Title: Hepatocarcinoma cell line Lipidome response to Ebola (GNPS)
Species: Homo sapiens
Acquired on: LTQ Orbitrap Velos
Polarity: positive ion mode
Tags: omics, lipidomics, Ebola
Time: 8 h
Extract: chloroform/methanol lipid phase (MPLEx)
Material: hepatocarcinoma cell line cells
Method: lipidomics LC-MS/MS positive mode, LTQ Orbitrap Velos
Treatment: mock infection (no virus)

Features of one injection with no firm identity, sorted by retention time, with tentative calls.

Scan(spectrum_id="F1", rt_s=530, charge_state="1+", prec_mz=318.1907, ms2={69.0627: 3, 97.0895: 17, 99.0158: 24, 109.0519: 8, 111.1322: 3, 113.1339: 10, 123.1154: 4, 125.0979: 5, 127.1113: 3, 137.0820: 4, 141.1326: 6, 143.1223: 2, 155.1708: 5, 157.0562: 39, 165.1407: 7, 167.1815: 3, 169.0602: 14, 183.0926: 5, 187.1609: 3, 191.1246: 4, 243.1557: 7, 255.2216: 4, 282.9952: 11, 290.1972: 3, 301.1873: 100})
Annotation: Composition C15H28NO6+; not identified further. This scan alone may not settle the call.

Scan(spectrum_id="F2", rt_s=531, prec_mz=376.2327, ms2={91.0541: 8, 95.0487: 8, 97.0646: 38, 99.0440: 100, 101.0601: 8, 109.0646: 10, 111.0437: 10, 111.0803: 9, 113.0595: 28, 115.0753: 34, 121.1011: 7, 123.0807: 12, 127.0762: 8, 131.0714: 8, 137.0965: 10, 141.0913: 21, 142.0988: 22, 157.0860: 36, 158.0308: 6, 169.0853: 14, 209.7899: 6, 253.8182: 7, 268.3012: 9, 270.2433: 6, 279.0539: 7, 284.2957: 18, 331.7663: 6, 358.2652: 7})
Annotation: Formula candidates: C18H34NO7+ 0.73. If C18H34NO7+: peaks explained: 270.2433 C16H32NO2+, 169.0853 C9H13O3+, 157.0860 C8H13O3+, 141.0913 C8H13O2+, 137.0965 C9H13O+, 131.0714 C6H11O3+, 127.0762 C7H11O2+, 123.0807 C8H11O+, 121.1011 C9H13+, 115.0753 C6H11O2+, 113.0595 C6H9O2+, 111.0803 C7H11O+, 111.0437 C6H7O2+, 109.0646 C7H9O+, 101.0601 C5H9O2+, 99.0440 C5H7O2+, 97.0646 C6H9O+, 95.0487 C6H7O+, 91.0541 C7H7+.

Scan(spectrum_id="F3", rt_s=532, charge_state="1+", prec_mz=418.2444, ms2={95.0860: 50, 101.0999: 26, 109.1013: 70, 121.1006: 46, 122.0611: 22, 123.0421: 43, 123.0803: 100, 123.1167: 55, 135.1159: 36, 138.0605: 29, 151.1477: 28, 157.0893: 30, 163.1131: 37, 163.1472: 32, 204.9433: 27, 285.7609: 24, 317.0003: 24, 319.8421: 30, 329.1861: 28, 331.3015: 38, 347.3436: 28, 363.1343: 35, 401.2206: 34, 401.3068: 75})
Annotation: Ion formula probably C20H36NO8+. This scan alone may not settle the call.

Scan(spectrum_id="F4", rt_s=533, prec_mz=392.2277, ms2={95.0866: (28, "C7H11+"), 97.0649: (100, "C6H9O+"), 99.0440: (83, "C5H7O2+"), 101.0592: (36, "C5H9O2+"), 109.1013: (35, "C8H13+"), 111.0810: (28, "C7H11O+"), 113.0599: (94, "C6H9O2+"), 115.0760: (57, "C6H11O2+"), 123.0799: (27, "C8H11O+"), 125.0954: (23, "C8H13O+"), 127.0753: (24, "C7H11O2+"), 131.0705: (26, "C6H11O3+"), 148.1751: 20, 149.0238: (62, "C8H5O3+"), 150.0281: 27, 157.0862: (24, "C8H13O3+"), 164.1074: (24, "C10H14NO+"), 169.8743: 18, 306.3784: 19, 374.3072: 52})
Annotation: Ion formula probably C18H34NO8+. This scan alone may not settle the call.

Scan(spectrum_id="F5", rt_s=535, charge_state="1+", prec_mz=279.1589, ms2={95.0852: (4, "C7H11+"), 109.0647: (6, "C7H9O+"), 109.1015: (7, "C8H13+"), 121.1015: (5, "C9H13+"), 123.0799: (7, "C8H11O+"), 135.1167: 3, 137.0959: (14, "C9H13O+"), 138.9731: 3, 139.0759: 3, 139.1122: (4, "C9H15O+"), 149.0235: (100, "C8H5O3+"), 149.1330: 3, 151.1110: (5, "C10H15O+"), 151.1482: 3, 177.1284: (5, "C12H17O+"), 191.1042: 6, 191.1440: 3, 193.1588: (5, "C13H21O+ (C3H2O3 lost)"), 215.1442: 4, 219.1004: 4, 219.1371: 4, 221.1163: 3, 233.1146: 3, 243.1361: 4, 261.1474: 5, 261.1849: 7, 261.2213: 9, 279.1576: (54, "C16H23O4+ precursor")})
Annotation: Ion C16H23O4+, likely [M+H]+ of C16H22O4; structure open. Likely class: Benzene and substituted derivatives.
Candidates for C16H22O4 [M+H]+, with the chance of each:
  Dibutyl phthalate, CCCCOC(=O)c1ccccc1C(=O)OCCCC: 0.30
  MEHP, CCCCC(CC)COC(=O)c1ccccc1C(=O)O: 0.12
  Diisobutyl phthalate, CC(C)COC(=O)c1ccccc1C(=O)OCC(C)C: 0.09
  Octyl hydrogen phthalate, CCCCCCCCOC(=O)c1ccccc1C(=O)O: 0.08
  other: 0.41

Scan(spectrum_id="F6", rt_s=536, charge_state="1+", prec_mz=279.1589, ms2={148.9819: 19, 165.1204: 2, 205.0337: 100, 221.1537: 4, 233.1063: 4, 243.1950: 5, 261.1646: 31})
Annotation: Composition C16H23O4+; not identified further. This scan alone may not settle the call. Much of the strong signal is not assigned to this ion.

Scan(spectrum_id="F7", rt_s=536, charge_state="1+", prec_mz=360.3623, ms2={119.0856: (77, "C9H11+"), 240.2690: (22, "C16H34N+"), 242.2845: (4, "C16H36N+"), 360.3629: (100, "C25H46N+ precursor")})
Annotation: Tentatively (4-ethylphenyl)methyl-dimethyl-tetradecylazanium, CCCCCCCCCCCCCC[N+](C)(C)Cc1ccc(CC)cc1 or a related isomer (C25H46N, [M]+). Likely class: Benzene and substituted derivatives.
Candidates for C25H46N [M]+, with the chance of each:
  (4-ethylphenyl)methyl-dimethyl-tetradecylazanium, CCCCCCCCCCCCCC[N+](C)(C)Cc1ccc(CC)cc1: 0.62
  other: 0.38

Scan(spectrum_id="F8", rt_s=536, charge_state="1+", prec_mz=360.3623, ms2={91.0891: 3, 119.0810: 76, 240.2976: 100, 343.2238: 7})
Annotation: Ion formula probably C25H46N+. Much of the strong signal is not assigned to this ion.

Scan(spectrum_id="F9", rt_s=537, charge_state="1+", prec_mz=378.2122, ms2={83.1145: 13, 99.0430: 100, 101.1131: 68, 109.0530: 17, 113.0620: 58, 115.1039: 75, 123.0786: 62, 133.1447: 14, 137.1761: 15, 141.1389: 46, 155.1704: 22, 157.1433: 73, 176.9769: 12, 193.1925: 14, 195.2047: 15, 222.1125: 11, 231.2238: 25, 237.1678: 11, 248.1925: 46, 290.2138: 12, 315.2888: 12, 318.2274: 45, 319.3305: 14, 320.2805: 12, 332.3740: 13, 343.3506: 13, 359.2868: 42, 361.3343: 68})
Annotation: Small ions: 141.1389 C8H17N2+, 133.1447 C5H17N4+.

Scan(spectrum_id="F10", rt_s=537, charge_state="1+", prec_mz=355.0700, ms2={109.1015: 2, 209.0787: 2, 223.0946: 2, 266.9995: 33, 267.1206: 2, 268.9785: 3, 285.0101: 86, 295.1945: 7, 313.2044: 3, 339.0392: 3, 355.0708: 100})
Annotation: Reads as siloxane background ion.

Scan(spectrum_id="F11", rt_s=538, charge_state="1+", prec_mz=362.2172, ms2={97.0649: (4, "C6H9O+"), 99.0438: 4, 101.0599: 2, 113.0596: 4, 119.0857: (100, "C9H11+"), 120.0890: 55, 123.0809: 3, 240.2688: 11, 241.2724: 24, 243.2881: 3})
Annotation: Ion formula probably C17H32NO7+. This spectrum alone may not be enough to confirm it.

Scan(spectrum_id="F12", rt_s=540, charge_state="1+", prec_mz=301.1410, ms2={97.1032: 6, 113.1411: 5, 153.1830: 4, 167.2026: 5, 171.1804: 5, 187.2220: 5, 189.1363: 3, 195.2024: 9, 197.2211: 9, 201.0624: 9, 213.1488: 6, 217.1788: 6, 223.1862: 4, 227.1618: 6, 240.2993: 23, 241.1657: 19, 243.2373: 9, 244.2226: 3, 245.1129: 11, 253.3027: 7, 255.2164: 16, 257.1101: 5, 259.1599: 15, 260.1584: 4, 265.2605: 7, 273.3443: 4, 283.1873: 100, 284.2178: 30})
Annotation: Composition C16H22NaO4+; not identified further. Another ion of the same compound would help confirm this. Much of the strong signal is not assigned to this ion.

Scan(spectrum_id="F13", rt_s=540, charge_state="1+", prec_mz=334.1859, ms2={95.0854: (19, "C7H11+"), 97.0648: (100, "C6H9O+"), 99.0442: (73, "C5H7O2+"), 101.0596: (59, "C5H9O2+"), 109.0645: (35, "C7H9O+"), 113.0598: (50, "C6H9O2+"), 115.0754: (69, "C6H11O2+"), 116.8649: 16, 117.9646: 15, 119.0854: (55, "C9H11+"), 120.0897: 39, 123.0798: (42, "C8H11O+"), 131.0698: (30, "C6H11O3+"), 157.0858: (23, "C8H13O3+"), 165.0913: (18, "C10H13O2+"), 169.0866: (39, "C9H13O3+"), 215.1286: (24, "C11H19O4+"), 219.0103: 17, 274.1817: 32, 276.7166: 17, 316.1903: 58, 316.2204: 30, 316.8156: 17})
Annotation: Ion C15H28NO7+, likely [M+NH4]+ of C15H24O7; structure open. This scan alone may not settle the call.

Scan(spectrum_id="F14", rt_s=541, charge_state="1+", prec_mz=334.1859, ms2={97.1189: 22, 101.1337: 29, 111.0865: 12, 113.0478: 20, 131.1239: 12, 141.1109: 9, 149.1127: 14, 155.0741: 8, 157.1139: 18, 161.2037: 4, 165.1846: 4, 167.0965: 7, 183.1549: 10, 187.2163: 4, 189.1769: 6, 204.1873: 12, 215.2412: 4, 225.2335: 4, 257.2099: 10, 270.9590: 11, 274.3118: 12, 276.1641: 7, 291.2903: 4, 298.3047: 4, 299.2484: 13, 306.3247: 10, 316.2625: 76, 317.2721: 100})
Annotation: Composition C15H28NO7+; not identified further. This scan alone may not settle the call. Much of the strong signal is not assigned to this ion.

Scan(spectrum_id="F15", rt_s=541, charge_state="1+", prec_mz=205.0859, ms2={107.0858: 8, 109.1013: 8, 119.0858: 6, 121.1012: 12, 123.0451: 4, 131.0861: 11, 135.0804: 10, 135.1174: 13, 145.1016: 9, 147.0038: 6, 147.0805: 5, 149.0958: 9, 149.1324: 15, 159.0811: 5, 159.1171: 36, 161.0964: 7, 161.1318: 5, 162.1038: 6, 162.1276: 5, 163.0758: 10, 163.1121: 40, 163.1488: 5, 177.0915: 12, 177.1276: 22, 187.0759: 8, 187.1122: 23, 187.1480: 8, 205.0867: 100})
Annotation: Ion formula probably C12H13O3+. This scan alone may not settle the call.

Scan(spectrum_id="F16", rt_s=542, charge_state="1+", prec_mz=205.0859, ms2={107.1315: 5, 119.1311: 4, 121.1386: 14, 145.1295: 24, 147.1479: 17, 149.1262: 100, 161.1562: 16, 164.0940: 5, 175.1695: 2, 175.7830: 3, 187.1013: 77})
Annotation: Ion formula probably C12H13O3+. This scan alone may not settle the call. Much of the strong signal is not assigned to this ion.

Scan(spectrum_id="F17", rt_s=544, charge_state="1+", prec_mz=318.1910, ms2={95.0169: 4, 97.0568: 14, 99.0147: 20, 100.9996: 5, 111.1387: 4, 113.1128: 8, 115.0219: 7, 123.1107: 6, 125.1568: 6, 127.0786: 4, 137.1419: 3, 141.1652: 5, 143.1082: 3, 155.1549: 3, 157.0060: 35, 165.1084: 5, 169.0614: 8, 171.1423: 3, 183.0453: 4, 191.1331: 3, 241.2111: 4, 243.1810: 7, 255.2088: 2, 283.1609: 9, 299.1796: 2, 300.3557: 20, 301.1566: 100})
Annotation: Composition C15H28NO6+; not identified further. This scan alone may not settle the call. Much of the strong signal is not assigned to this ion.

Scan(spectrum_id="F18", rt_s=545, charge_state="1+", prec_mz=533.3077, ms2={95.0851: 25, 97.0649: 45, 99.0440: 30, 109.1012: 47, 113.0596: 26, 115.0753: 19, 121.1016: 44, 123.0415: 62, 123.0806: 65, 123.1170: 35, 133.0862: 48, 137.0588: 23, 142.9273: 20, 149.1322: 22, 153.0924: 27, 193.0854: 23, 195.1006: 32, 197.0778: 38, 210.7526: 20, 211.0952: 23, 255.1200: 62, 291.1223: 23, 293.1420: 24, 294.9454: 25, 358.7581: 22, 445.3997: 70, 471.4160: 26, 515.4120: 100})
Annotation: Small ions: 149.1322 C11H17+, 133.0862 C6H13O3+, 123.1170 C9H15+, 123.0806 C8H11O+, 121.1016 C9H13+, 115.0753 C6H11O2+, 113.0596 C6H9O2+, 109.1012 C8H13+, 99.0440 C5H7O2+, 97.0649 C6H9O+, 95.0851 C7H11+. Often a marker: 133.0862 (polyethylene glycol unit); isomers are possible.

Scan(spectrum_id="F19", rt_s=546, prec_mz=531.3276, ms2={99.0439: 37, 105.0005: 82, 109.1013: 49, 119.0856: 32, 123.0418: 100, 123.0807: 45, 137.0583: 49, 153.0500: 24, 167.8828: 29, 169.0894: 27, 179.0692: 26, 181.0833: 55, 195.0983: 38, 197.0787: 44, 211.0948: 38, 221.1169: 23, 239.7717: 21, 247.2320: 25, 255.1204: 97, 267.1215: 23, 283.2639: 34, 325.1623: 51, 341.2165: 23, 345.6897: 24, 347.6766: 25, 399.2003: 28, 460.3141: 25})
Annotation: Small ions: 123.0807 C8H11O+, 119.0856 C9H11+, 109.1013 C8H13+, 99.0439 C5H7O2+.
